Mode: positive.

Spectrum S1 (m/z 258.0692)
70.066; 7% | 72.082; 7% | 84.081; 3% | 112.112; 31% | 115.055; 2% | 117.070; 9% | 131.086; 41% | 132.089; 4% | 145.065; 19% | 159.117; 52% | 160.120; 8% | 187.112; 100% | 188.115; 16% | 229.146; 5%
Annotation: Not annotated. tR 6.4 min.

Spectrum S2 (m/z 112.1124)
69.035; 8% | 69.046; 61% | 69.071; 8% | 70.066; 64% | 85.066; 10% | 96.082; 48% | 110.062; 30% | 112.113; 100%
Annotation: Losses from the precursor: C3H6 to 70.066. By mass alone: 96.082 C6H10N+, 70.066 C4H8N+, 69.071 C5H9+. Commonly read as 70.066 (proline immonium), though other structures fit. tR 6.4 min.

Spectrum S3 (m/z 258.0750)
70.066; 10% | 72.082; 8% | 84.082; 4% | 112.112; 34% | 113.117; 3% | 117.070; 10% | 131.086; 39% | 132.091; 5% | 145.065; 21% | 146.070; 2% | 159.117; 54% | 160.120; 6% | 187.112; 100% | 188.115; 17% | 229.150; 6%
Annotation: By mass alone: 72.082 C4H10N+, 70.066 C4H8N+. tR 6.4 min.

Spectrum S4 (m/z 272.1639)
50.920; 2% | 70.066; 5% = C4H8N+ | 72.082; 4% = C4H10N+ | 74.972; 2% | 84.082; 3% = C5H10N+ | 90.978; 4% | 92.117; 2% | 112.114; 11% = C7H14N+ | 131.087; 3% = C10H11+ | 145.067; 4% = C10H9O+ | 155.071; 2% | 159.046; 9% | 159.081; 51% = C11H11O+ | 160.085; 3% | 255.177; 3% | 272.164; 100% = C17H22NO2+ precursor
Annotation: C17H22NO2+; most likely C17H21NO2 as [M+H]+. No structure assigned. (p = 0.73). tR 3.0 min.

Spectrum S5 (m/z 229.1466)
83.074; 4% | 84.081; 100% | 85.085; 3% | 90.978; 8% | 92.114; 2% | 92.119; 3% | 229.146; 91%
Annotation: Candidate ion formulas, none certain: C13H17N4+ (56% of fragment height). By mass alone: 84.081 C5H10N+. Commonly read as 84.081 (lysine or pipecolate immonium), though other structures fit. tR 6.4 min.

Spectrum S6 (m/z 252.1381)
50.973; 2% | 59.048; 3% | 59.050; 18% = C3H7O+ | 68.051; 3% | 84.961; 6% | 92.116; 3% | 96.046; 3% | 98.986; 5% | 101.061; 6% | 106.066; 100% = C7H8N+ | 107.070; 7% | 145.066; 3% | 157.103; 5% = C12H13+ (loss of C5H5NO) | 166.801; 3% | 167.047; 3% | 193.127; 3% | 224.147; 5% | 252.138; 35% = C17H18NO+ precursor
Annotation: Ion formula probably C17H18NO+. (p = 0.68). tR 6.4 min.
Ranked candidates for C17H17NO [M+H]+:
2,6-diphenylpiperidin-4-one, O=C1CC(c2ccccc2)NC(c2ccccc2)C1 (17%)
not listed (83%)

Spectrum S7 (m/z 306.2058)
51.032; 4% | 84.082; 5% = C5H10N+ | 98.986; 7% | 140.144; 65% = C9H18N+ | 151.075; 79% = C9H11O2+ | 152.081; 6% | 165.057; 26% | 184.052; 5% | 235.136; 43% | 258.048; 5% | 306.206; 100% = C18H28NO3+ precursor
Annotation: Tentatively 1-(3,4-dimethoxyphenyl)-2-pyrrolidin-1-ylhexan-1-one, CCCCC(C(=O)c1ccc(OC)c(OC)c1)N1CCCC1 (C18H27NO3, [M+H]+). (p = 0.65). tR 5.7 min.
Ranked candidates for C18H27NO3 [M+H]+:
1-(3,4-dimethoxyphenyl)-2-pyrrolidin-1-ylhexan-1-one, CCCCC(C(=O)c1ccc(OC)c(OC)c1)N1CCCC1 (65%)
COc1ccc(C(=O)C(CC(C)C)N2CCCC2)cc1OC (in silico) (3%)
not listed (32%)

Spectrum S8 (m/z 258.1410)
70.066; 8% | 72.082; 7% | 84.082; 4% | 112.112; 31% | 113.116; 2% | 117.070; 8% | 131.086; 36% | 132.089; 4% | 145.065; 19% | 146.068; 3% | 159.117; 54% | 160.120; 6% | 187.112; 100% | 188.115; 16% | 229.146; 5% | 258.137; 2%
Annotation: By mass alone: 72.082 C4H10N+, 70.066 C4H8N+. tR 6.4 min.

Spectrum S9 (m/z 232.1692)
86.098; 3% | 92.117; 2% | 117.071; 2% | 131.087; 9% = C10H11+ | 155.072; 3% | 158.098; 5% = C11H12N+ (loss of C4H10O) | 159.107; 2% | 159.119; 10% | 170.098; 3% | 173.083; 3% | 185.120; 42% | 186.127; 29% = C13H16N+ (loss of C2H6O) | 187.115; 20% | 187.133; 3% | 214.159; 100% = C15H20N+ (loss of H2O) | 215.166; 20% | 217.111; 9% | 232.170; 52% = C15H22NO+ precursor
Annotation: [M+H]+ of C15H21NO, probably Indanyl-N-ethylbuphedrone, CCNC(CC)C(=O)c1ccc2c(c1)CCC2. (p = 0.71). tR 6.1 min.
Ranked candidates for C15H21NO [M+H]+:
Indanyl-N-ethylbuphedrone, CCNC(CC)C(=O)c1ccc2c(c1)CCC2 (71%)
not listed (29%)

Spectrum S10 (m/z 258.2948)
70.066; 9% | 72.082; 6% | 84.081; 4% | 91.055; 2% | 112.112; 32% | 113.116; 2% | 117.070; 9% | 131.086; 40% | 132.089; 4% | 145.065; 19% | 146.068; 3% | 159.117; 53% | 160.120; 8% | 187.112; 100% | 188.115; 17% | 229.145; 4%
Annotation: No annotation. tR 6.4 min.

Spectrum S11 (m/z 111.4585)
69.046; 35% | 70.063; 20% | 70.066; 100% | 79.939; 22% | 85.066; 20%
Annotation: Not annotated. tR 6.4 min.

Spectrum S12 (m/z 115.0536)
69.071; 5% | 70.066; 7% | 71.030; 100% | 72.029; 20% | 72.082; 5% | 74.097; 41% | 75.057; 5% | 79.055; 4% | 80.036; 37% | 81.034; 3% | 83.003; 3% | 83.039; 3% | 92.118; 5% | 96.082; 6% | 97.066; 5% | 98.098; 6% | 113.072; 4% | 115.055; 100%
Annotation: No confident match or formula. tR 6.4 min.

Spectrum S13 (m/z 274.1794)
59.042; 2% | 72.082; 4% = C4H10N+ | 84.082; 5% = C5H10N+ | 108.953; 3% | 114.129; 15% = C7H16N+ | 126.128; 85% = C8H16N+ | 127.132; 5% | 133.067; 46% = C9H9O+ | 147.044; 22% = C9H7O2+ | 148.050; 4% | 155.918; 3% | 170.960; 4% | 175.114; 10% = C12H15O+ (loss of C5H9NO) | 203.107; 49% = C13H15O2+ (loss of C4H9N) | 204.112; 5% | 239.130; 3% | 274.180; 100% = C17H24NO2+ precursor
Annotation: Tentatively 5-DBFPV, CCCC(C(=O)c1ccc2c(c1)CCO2)N1CCCC1 (C17H23NO2, [M+H]+). (p = 0.55). tR 5.1 min.
Ranked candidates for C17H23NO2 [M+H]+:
5-DBFPV, CCCC(C(=O)c1ccc2c(c1)CCO2)N1CCCC1 (55%)
not listed (45%)

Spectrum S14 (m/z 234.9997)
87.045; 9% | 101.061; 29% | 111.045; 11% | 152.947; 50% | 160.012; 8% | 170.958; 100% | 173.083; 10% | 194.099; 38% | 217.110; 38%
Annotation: By mass alone: 87.045 C4H7O2+. tR 5.9 min.

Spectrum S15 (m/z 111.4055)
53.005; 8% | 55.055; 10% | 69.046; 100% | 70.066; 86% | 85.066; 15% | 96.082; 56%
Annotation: Not annotated. tR 6.4 min.

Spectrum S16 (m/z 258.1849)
69.035; 1% | 70.067; 3% = C4H8N+ | 72.082; 3% = C4H10N+ | 84.082; 1% = C5H10N+ | 112.112; 18% = C7H14N+ | 113.117; 1% | 117.072; 10% = C9H9+ | 131.086; 15% = C10H11+ | 145.065; 18% = C10H9O+ | 146.070; 2% | 159.117; 21% = C12H15+ (loss of C5H9NO) | 160.122; 3% | 169.101; 5% = C13H13+ (loss of C4H11NO) | 187.112; 31% = C13H15O+ (loss of C4H9N) | 188.115; 5% | 229.150; 2% | 236.050; 1% | 258.185; 100% = C17H24NO+ precursor
Annotation: Tentatively 1-(2,3-dihydro-1H-inden-5-yl)-2-pyrrolidin-1-ylbutan-1-one, CCC(C(=O)c1ccc2c(c1)CCC2)N1CCCC1 (C17H23NO, [M+H]+). (p = 0.50). tR 6.3 min.
Ranked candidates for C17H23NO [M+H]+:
1-(2,3-dihydro-1H-inden-5-yl)-2-pyrrolidin-1-ylbutan-1-one, CCC(C(=O)c1ccc2c(c1)CCC2)N1CCCC1 (50%)
not listed (50%)

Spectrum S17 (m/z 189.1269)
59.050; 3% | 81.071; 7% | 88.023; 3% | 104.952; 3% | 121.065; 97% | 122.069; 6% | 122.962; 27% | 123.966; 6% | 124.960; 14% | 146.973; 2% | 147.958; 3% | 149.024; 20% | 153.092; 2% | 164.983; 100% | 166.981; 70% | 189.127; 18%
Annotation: Losses from the precursor: C5H8 to 121.065. By mass alone: 81.071 C6H9+. tR 6.5 min.

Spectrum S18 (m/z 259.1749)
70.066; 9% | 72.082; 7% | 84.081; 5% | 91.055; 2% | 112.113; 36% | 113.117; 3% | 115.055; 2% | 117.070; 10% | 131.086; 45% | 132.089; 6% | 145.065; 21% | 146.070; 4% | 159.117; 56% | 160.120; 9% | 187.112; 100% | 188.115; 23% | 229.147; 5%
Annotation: By mass alone: 112.113 C7H14N+, 84.081 C5H10N+, 72.082 C4H10N+, 70.066 C4H8N+. tR 6.4 min.

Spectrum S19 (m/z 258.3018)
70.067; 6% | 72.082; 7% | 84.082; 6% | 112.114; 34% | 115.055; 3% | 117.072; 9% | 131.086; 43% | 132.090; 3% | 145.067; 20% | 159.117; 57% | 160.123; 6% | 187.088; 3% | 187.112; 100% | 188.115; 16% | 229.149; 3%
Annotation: No confident match or formula. tR 6.4 min.

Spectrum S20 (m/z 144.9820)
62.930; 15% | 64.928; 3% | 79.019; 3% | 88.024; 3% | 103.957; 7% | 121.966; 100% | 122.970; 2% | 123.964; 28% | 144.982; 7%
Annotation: Likely inorganic or metal-containing ion. (p = 0.80). tR 6.0 min.

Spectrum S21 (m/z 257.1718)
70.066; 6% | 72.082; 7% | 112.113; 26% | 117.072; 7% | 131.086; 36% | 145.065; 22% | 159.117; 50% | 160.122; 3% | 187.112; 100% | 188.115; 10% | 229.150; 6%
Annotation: Ion formula probably C17H22NO+. The selected precursor is its M+1 isotope peak. (p = 0.73). tR 6.4 min.

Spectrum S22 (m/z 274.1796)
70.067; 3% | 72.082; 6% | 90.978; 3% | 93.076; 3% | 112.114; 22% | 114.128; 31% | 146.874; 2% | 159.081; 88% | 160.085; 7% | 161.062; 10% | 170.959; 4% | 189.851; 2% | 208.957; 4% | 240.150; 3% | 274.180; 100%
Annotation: Candidate ion formulas, none certain: C17H24NO2+ (61% of fragment height). Top candidate: [M+H]+ of C17H23NO2. If C17H24NO2+: fragment formulas: 159.081 C11H11O+, 114.128 C7H16N+, 112.114 C7H14N+, 72.082 C4H10N+. tR 3.1 min.

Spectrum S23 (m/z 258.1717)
70.066; 7% = C4H8N+ | 72.082; 7% = C4H10N+ | 84.082; 5% = C5H10N+ | 112.112; 30% = C7H14N+ | 113.117; 3% | 117.070; 8% = C9H9+ | 131.086; 43% = C10H11+ | 132.091; 4% | 145.067; 20% = C10H9O+ | 146.070; 2% | 159.117; 57% = C12H15+ (loss of CH9NO4) | 160.120; 9% | 187.089; 5% | 187.112; 100% = C13H15O+ (loss of H9NO3) | 188.115; 17% | 229.146; 6% = C12H21O4+ (loss of CH3N)
Annotation: Ion formula probably C13H24NO4+. (p = 0.63). tR 6.4 min.

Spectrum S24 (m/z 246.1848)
70.066; 4% = C4H8N+ | 72.082; 3% = C4H10N+ | 83.999; 2% | 90.978; 4% | 91.055; 53% = C7H7+ | 92.059; 3% | 100.113; 2% = C6H14N+ | 105.028; 2% | 105.035; 12% = C7H5O+ | 119.051; 9% = C8H7O+ | 140.144; 13% = C9H18N+ | 175.114; 10% | 205.980; 3% | 246.185; 100% = C16H24NO+ precursor
Annotation: Tentatively alpha-PHP, CCCCC(C(=O)c1ccccc1)N1CCCC1 (C16H23NO, [M+H]+). Likely class: Organooxygen compounds. (p = 0.65). tR 5.7 min.
Ranked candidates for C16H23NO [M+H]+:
alpha-PHP, CCCCC(C(=O)c1ccccc1)N1CCCC1 (65%)
4-methyl-1-phenyl-2-pyrrolidin-1-ylpentan-1-one, CC(C)CC(C(=O)c1ccccc1)N1CCCC1 (4%)
not listed (31%)

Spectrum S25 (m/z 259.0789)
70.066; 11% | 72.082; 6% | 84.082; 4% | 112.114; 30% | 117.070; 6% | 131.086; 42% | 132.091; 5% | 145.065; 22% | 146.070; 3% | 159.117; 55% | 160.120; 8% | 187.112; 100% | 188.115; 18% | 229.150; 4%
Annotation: By mass alone: 117.070 C9H9+, 70.066 C4H8N+. tR 6.4 min.

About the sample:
Organism listed for the study: Law enforcement seizures, Powder
Preparation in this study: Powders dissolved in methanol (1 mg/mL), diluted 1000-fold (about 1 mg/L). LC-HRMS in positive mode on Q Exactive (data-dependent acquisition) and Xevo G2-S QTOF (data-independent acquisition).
Extract: methanol
Material: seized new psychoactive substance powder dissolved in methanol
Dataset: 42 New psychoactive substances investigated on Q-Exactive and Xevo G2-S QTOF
